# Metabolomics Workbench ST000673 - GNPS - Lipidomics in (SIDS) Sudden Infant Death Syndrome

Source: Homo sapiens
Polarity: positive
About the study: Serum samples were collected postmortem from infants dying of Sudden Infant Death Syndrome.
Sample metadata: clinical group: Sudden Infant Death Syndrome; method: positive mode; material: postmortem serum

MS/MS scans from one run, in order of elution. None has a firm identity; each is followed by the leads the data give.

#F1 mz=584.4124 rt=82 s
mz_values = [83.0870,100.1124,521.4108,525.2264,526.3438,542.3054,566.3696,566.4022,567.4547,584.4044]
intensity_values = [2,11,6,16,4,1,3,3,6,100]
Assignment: Mass differences fit H2O to 566.4022. Small ions: 100.1124 C6H14N+. Formula: undetermined. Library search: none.

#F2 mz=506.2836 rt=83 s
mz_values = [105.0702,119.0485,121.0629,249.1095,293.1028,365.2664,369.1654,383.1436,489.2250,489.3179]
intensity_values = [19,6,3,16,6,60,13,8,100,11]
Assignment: Tentative composition C24H45NO8P+.

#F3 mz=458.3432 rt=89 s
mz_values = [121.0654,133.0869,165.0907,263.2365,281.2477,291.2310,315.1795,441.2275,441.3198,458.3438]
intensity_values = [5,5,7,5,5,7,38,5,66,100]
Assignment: Small ions: 133.0869 C6H13O3+, 121.0654 C8H9O+. Formula: undetermined. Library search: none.

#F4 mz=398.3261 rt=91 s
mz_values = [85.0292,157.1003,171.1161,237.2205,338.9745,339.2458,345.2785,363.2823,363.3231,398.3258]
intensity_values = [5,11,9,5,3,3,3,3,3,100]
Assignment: Tentative composition C23H44NO4+.

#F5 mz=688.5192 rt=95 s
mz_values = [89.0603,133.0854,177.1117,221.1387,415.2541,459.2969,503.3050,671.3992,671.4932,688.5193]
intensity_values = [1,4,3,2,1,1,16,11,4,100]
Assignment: Likely formula C34H70O12 ([M+NH4]+, ion C34H74NO12+). Class: Organooxygen compounds.
Possible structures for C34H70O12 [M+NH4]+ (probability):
CCCCCCCCCCCCOCCOCCOCCOCCOCCOCCOCCOCCOCCOCCOCCO 46%
not listed 54%
Peak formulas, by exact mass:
89.0603 C4H9O2+
133.0854 C6H13O3+
177.1117 C8H17O4+
221.1387 C10H21O5+
415.2541 C18H39O10+
503.3050 C22H47O12+
671.4932 C34H71O12+ (loss of NH3)
688.5193 C34H74NO12+ (precursor)

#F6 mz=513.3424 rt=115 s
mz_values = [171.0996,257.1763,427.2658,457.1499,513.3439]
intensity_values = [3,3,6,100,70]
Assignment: Tentative composition C28H49O8+. This ion alone may not settle the call.

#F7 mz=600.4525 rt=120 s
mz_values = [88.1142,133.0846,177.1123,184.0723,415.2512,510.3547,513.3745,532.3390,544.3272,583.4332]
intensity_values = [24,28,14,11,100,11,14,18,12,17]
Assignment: Formula: undetermined. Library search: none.

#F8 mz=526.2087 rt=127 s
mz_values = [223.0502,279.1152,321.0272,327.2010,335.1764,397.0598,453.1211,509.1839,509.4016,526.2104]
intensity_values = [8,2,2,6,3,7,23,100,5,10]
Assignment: Mass differences fit NH3 to 509.1839. Tentative formulas, best first: C25H36NO9S+, score 0.27. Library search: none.

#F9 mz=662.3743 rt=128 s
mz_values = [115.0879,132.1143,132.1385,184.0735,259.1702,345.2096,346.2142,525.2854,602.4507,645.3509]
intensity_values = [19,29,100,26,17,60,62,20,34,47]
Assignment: Mass differences fit NH3 to 645.3509. Small ions: 132.1385 C7H18NO+. Tentative formulas, best first: C32H56NO13+, score 0.31. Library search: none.

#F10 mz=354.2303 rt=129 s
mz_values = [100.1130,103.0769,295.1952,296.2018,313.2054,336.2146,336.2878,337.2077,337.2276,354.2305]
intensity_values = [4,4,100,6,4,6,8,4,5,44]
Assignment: Formula: undetermined. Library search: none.

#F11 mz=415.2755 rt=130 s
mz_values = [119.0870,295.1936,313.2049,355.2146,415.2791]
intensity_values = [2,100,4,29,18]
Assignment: Tentative formulas, best first: C28H35N2O+, score 0.14. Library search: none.

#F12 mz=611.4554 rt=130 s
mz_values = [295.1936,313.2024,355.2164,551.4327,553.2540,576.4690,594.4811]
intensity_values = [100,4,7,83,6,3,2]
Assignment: Mass differences fit C2H4O2 to 551.4327. Tentative formulas, best first: C41H59N2O2+, score 0.10. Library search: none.

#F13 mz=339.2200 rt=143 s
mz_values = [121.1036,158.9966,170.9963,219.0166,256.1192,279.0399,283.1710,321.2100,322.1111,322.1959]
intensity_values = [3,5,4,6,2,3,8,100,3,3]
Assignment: Mass differences fit H2O to 321.2100. Tentative formulas, best first: C17H31N4OS+, score 0.32. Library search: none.

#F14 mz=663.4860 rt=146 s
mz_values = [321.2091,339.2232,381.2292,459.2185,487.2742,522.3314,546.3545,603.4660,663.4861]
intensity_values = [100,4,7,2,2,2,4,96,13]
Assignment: Mass differences fit C2H4O2 to 603.4660. Tentative formulas, best first: C38H68N2O5P+, score 0.09. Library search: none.

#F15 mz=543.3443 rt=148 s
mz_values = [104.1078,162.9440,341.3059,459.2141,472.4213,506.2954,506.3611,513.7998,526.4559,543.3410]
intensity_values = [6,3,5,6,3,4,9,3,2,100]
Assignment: Small ions: 104.1078 C5H14NO+. Often a marker: 104.1078 (choline); isomers are possible. Formula: undetermined. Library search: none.

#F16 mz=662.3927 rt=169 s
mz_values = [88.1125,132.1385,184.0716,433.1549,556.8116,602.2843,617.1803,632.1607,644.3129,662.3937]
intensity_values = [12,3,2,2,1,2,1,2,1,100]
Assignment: Small ions: 132.1385 C7H18NO+, 88.1125 C5H14N+. Formula: undetermined. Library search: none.

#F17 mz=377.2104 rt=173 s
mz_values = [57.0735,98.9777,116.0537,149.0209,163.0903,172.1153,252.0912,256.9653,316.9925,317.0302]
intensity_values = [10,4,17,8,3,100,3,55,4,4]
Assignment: Tentative composition C18H37N2S3+.
Possible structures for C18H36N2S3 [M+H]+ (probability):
dibutylcarbamothioyl N,N-dibutylcarbamodithioate, CCCCN(CCCC)C(=S)SC(=S)N(CCCC)CCCC 13%
CC(C)CN(CC(C)C)C(=S)SC(=S)N(CC(C)C)CC(C)C 10%
not listed 77%
Peak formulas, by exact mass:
116.0537 C5H10NS+
149.0209 C4H9N2S2+
172.1153 C9H18NS+

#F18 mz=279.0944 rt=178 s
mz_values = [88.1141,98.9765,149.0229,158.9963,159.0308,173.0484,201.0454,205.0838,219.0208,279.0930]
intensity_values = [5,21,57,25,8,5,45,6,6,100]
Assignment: The ion is C18H16OP+.

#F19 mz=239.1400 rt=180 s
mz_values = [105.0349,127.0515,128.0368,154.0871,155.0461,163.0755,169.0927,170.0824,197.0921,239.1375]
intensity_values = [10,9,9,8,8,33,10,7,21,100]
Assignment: Tentative composition C12H19N2O3+. This spectrum alone may not be enough to confirm it.
Peak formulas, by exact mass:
154.0871 C8H12NO2+ (loss of C4H7NO)
155.0461 C6H7N2O3+ (loss of C6H12)
163.0755 C10H11O2+ (loss of C2H8N2O)
197.0921 C9H13N2O3+ (loss of C3H6)
239.1375 C12H19N2O3+ (precursor)

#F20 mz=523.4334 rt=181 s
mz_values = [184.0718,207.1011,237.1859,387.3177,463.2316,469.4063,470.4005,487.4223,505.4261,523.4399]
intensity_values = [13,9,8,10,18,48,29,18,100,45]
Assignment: Tentative composition C32H59O5+. This ion alone may not settle the call.
Peak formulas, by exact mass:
207.1011 C12H15O3+
237.1859 C15H25O2+
469.4063 C32H53O2+ (loss of 3 H2O)
505.4261 C32H57O4+ (loss of H2O)
523.4399 C32H59O5+ (precursor)

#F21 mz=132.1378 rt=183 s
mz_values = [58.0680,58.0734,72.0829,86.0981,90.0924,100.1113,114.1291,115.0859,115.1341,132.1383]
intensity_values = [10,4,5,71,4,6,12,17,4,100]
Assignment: Tentative composition C7H18NO+. This spectrum alone may not be enough to confirm it.

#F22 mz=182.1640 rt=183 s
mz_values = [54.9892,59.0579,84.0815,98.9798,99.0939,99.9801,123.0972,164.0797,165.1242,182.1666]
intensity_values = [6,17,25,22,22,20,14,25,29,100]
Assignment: Small ions: 84.0815 C5H10N+. Often a marker: 84.0815 (lysine or pipecolate immonium); isomers are possible. Formula: undetermined. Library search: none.

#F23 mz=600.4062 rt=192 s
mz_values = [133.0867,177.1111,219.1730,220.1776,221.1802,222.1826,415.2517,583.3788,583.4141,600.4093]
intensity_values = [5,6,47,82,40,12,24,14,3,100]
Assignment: Mass differences fit NH3 to 583.3788. Small ions: 133.0867 C6H13O3+. Formula: undetermined. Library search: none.

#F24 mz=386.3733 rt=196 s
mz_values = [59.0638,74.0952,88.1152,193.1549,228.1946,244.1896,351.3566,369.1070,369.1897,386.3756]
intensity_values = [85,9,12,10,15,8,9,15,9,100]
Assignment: Formula: undetermined. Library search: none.

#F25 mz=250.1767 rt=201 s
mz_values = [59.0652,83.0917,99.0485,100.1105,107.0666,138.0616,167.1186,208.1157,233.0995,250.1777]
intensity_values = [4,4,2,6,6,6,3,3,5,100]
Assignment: Tentative composition C13H25NNaO2+. This ion alone may not settle the call.

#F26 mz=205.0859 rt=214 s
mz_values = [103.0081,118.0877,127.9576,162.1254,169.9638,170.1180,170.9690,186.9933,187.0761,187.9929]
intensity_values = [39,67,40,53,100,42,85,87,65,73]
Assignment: Mass differences fit H2O to 187.0761. Small ions: 170.1180 C9H16NO2+. Formula: undetermined. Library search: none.

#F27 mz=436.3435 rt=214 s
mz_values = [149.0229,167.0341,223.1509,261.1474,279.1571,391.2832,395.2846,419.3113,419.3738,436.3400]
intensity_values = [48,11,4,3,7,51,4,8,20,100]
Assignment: Tentative composition C26H46NO4+. This scan alone may not settle the call.
Possible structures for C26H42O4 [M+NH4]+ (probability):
Diisononyl phthalate, CC(C)CCCCCCOC(=O)c1ccccc1C(=O)OCCCCCCC(C)C 34%
Bis(3,5,5-trimethylhexyl) phthalate, CC(CCOC(=O)c1ccccc1C(=O)OCCC(C)CC(C)(C)C)CC(C)(C)C 3%
not listed 63%
Peak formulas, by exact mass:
149.0229 C8H5O3+
167.0341 C8H7O4+
391.2832 C24H39O4+ (loss of C2H7N)
436.3400 C26H46NO4+ (precursor)

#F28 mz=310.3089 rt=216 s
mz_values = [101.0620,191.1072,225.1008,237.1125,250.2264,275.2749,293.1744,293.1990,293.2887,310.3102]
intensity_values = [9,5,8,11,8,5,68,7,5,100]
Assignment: Tentative composition C20H40NO+. This scan alone may not settle the call.

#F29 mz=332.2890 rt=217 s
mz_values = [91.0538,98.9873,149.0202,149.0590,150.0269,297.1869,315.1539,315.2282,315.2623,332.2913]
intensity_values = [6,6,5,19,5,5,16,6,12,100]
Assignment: Mass differences fit NH3 to 315.2623. Small ions: 91.0538 C7H7+. Often a marker: 91.0538 (benzyl or tropylium); isomers are possible. Formula: undetermined. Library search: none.

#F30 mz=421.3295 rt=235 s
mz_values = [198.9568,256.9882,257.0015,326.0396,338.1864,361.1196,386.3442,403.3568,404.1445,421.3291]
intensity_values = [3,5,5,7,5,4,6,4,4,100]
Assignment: Formula: undetermined. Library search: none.

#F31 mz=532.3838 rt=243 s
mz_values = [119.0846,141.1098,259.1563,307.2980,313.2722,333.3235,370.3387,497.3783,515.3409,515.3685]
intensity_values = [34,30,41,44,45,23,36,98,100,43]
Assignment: Formula: undetermined. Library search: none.

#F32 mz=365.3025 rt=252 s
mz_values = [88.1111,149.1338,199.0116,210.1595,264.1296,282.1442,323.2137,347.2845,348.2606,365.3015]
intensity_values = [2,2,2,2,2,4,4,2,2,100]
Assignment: Small ions: 88.1111 C5H14N+. Formula: undetermined. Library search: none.

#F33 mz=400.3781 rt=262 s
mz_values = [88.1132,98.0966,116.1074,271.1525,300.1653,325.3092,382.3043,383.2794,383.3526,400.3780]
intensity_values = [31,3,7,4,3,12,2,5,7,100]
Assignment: Likely formula C24H49NO3 ([M+H]+, ion C24H50NO3+).

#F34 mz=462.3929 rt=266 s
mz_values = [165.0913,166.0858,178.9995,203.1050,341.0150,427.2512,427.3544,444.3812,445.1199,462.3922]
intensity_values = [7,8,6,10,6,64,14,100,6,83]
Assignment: Mass differences fit H2O to 444.3812, H2O + NH3 to 427.3544. Formula: undetermined. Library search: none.
